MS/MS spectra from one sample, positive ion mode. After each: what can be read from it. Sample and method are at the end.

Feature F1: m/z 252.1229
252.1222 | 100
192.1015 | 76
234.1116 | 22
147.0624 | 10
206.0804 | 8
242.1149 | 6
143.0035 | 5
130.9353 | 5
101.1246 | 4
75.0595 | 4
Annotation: Ion C13H18NO4+, likely [M+H]+ of C13H17NO4; structure open. Estimated probability 0.80. Retention time: 92 s.
Structure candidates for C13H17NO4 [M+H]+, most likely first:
COc1cc2c(cc1OC)C(CC(=O)O)NCC2 (0.28)
COC(=O)C1Cc2cc(OC)c(OC)cc2CN1 (0.04)
other (0.68)
Peaks:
252.1222 = C13H18NO4+ precursor
234.1116 = C13H16NO3+ (H2O lost)
206.0804 = C11H12NO3+ (C2H6O lost)
192.1015 = C11H14NO2+ (C2H4O2 lost)

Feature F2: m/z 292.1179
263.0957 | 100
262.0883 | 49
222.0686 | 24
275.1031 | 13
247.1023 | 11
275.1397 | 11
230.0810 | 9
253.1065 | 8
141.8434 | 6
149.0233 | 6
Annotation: Best ion formula, uncertain: C15H18NO5+. This ion alone may not settle the call. Much of the strong signal is not assigned to this ion. Retention time: 127 s.

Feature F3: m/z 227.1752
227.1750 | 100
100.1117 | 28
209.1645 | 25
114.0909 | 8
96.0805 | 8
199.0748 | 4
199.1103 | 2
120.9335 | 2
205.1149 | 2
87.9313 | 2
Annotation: Ion C12H23N2O2+, likely [M+H]+ of C12H22N2O2; structure open. This scan alone may not settle the call. Estimated probability 0.78. Retention time: 176 s.
Peaks:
227.1750 = C12H23N2O2+ precursor
209.1645 = C12H21N2O+ (H2O lost)
114.0909 = C6H12NO+
100.1117 = C6H14N+
96.0805 = C6H10N+

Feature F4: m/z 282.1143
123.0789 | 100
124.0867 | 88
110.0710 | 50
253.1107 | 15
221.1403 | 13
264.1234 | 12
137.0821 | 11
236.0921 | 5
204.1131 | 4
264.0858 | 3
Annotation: Small ions: 137.0821 C6H9N4+. Retention time: 177 s.

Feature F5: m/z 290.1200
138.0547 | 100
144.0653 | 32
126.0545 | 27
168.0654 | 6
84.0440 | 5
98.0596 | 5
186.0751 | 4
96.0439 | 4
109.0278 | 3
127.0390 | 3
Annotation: Small ions: 138.0547 C7H8NO2+, 126.0545 C6H8NO2+, 84.0440 C4H6NO+. Ranked ion formulas (unconfirmed): C10H21NNaO7+, score 0.26. Retention time: 179 s.

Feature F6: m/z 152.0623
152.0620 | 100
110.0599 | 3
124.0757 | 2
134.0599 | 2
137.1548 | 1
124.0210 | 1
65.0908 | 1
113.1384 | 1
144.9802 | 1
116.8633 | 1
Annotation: Not annotated. Retention time: 210 s.

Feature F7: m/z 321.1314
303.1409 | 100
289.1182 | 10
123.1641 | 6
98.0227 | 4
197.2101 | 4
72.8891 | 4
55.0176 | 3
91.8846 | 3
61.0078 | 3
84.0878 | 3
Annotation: Best ion formula, uncertain: C12H26KO7+. This ion alone may not settle the call. Retention time: 218 s.

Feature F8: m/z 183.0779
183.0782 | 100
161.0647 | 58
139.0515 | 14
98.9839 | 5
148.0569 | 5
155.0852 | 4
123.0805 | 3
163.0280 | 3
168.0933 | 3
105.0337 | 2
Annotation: Composition C11H12NaO+; not identified further. This ion alone may not settle the call. Retention time: 264 s.

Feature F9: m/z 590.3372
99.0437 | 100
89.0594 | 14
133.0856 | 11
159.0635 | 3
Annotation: Small ions: 133.0856 C6H13O3+, 99.0437 C5H7O2+, 89.0594 C4H9O2+. Retention time: 532 s.

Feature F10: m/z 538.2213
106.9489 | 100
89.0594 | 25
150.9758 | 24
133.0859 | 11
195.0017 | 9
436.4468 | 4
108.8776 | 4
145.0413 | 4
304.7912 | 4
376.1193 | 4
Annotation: [M+NH4]+ of C20H41BrO10; best candidate, uncertain: OCCOCCOCCOCCOCCOCCOCCOCCOCCOCCBr. Estimated probability 0.66. Retention time: 541 s.
Structure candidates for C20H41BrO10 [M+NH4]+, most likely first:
OCCOCCOCCOCCOCCOCCOCCOCCOCCOCCBr (0.66)
other (0.34)
Peaks:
195.0017 = C6H12BrO2+
150.9758 = C4H8BrO+
133.0859 = C6H13O3+
106.9489 = C2H4Br+
89.0594 = C4H9O2+

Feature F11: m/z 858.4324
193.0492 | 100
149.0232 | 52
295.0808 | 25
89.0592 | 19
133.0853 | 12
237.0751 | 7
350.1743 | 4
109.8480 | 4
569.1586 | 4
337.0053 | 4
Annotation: Small ions: 133.0853 C6H13O3+, 89.0592 C4H9O2+. Retention time: 667 s.

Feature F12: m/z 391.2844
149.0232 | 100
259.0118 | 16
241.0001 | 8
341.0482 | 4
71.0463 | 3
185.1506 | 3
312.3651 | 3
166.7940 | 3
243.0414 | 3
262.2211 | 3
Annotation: Tentatively Dioctyl Phthalate, CCCCCCCCOC(=O)c1ccccc1C(=O)OCCCCCCCC or a related isomer (C24H38O4, [M+H]+). Estimated probability 0.60. Retention time: 834 s.
Structure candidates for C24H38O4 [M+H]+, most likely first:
Dioctyl Phthalate, CCCCCCCCOC(=O)c1ccccc1C(=O)OCCCCCCCC (0.05)
Diisooctyl phthalate, CC(C)CCCCCOC(=O)c1ccccc1C(=O)OCCCCCC(C)C (0.05)
other (0.90)
Peaks:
149.0232 = C8H5O3+

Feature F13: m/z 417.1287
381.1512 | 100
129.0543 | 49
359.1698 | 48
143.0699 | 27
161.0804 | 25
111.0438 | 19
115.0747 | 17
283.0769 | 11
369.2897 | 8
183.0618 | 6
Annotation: Losses from the precursor: HCl to 381.1512. Small ions: 161.0804 C7H13O4+, 143.0699 C7H11O3+, 129.0543 C6H9O3+, 115.0747 C6H11O2+, 111.0438 C6H7O2+. Retention time: 969 s.

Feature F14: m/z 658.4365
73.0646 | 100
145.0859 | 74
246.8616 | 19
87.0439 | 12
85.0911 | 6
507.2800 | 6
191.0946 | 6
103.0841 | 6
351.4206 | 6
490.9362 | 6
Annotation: Ion C31H64NO13+, likely [M+NH4]+ of C31H60O13; structure open. This scan alone may not settle the call. Estimated probability 0.86. Retention time: 1116 s.
Peaks:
145.0859 = C7H13O3+
87.0439 = C4H7O2+
73.0646 = C4H9O+

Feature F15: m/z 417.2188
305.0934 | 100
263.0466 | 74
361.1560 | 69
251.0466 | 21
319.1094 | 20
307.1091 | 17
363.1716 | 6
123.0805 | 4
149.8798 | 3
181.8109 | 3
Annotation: Best ion formula, uncertain: C24H34O4P+. May be an in-source fragment. Estimated probability 0.72. Retention time: 1295 s.
Peaks:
363.1716 = C20H28O4P+ (C4H6 lost)
361.1560 = C20H26O4P+ (C4H8 lost)
319.1094 = C17H20O4P+ (C7H14 lost)
307.1091 = C16H20O4P+
305.0934 = C16H18O4P+
263.0466 = C13H12O4P+
251.0466 = C12H12O4P+

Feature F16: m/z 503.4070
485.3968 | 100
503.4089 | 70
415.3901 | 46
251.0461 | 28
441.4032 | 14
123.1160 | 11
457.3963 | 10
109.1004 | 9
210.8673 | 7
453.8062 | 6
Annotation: Best ion formula, uncertain: C30H56NaO4+. This scan alone may not settle the call. Estimated probability 0.78. Retention time: 1306 s.
Peaks:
503.4089 = C30H56NaO4+ precursor
485.3968 = C30H54NaO3+ (H2O lost)
415.3901 = C27H52NaO+ (C3H4O3 lost)
123.1160 = C9H15+
109.1004 = C8H13+

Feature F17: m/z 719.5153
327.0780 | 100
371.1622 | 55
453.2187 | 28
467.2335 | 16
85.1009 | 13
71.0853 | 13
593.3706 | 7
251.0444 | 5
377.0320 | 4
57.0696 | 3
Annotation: Best ion formula, uncertain: C46H72O4P+. This scan alone may not settle the call. Estimated probability 0.72. Retention time: 1363 s.
Peaks:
467.2335 = C28H36O4P+
453.2187 = C27H34O4P+
327.0780 = C18H16O4P+
85.1009 = C6H13+
71.0853 = C5H11+

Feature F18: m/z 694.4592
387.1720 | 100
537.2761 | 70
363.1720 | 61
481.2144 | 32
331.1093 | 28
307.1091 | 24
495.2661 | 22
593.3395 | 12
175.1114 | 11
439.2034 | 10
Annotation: Ranked ion formulas (unconfirmed): C42H65NO5P+, score 0.23. Retention time: 1401 s.

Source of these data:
Source given for the study: environmental samples
Acquired on: Q Exactive
Preparation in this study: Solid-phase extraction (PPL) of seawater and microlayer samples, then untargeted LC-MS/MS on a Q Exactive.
Run details: material: sea surface microlayer; extract: solid-phase extraction (PPL); setting: seaspray mesocosm
Data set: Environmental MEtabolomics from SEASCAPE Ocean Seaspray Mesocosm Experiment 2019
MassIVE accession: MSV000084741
